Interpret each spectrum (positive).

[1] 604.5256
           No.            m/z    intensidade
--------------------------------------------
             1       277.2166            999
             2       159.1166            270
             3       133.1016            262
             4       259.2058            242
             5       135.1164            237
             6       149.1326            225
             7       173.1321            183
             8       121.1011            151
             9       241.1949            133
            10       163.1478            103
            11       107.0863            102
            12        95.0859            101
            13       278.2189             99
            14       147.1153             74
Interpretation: [M+NH4]+ of C38H66O4; a weak lead is CCC=CCC=CCC=CCC=CCCCCC(=O)OC(CCCCCC)CCCCCCCCCCCCC(=O)O or something close to it. Likely class: Fatty Acyls. Retention time: 1140 s.
Fragment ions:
277.2166 C18H29O2+
259.2058 C18H27O+
241.1949 C18H25+
173.1321 C13H17+
163.1478 C12H19+
149.1326 C11H17+
95.0859 C7H11+

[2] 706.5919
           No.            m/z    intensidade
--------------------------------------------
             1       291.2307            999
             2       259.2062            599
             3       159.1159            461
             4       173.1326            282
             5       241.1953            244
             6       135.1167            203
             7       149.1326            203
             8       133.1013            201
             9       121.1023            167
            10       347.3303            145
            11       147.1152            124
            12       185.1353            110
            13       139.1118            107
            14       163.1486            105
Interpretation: Ion formula probably C43H80NO6+. Retention time: 1149 s.
Fragment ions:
347.3303 C24H43O+
291.2307 C19H31O2+
259.2062 C18H27O+
241.1953 C18H25+
173.1326 C13H17+
163.1486 C12H19+
149.1326 C11H17+
139.1118 C9H15O+

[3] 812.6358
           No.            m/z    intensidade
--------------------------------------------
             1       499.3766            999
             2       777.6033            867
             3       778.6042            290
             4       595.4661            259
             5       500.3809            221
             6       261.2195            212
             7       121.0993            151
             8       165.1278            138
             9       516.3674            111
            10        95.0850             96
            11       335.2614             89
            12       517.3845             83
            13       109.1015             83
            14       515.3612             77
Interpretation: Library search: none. Formula: undetermined. Mass differences fit H2O + NH3 to 777.6033. Small ions: 165.1278 C11H17O+, 109.1015 C8H13+, 95.0850 C7H11+. Retention time: 1146 s.

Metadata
Source given for the study: eudicotyledons
MS platform: Maxis II q-TOF
Study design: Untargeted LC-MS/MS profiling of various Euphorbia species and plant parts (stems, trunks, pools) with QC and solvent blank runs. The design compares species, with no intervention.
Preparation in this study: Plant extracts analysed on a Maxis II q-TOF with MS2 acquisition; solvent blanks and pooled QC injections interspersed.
Title: Various plant parts
Tags: Euphorbia, LC-MS
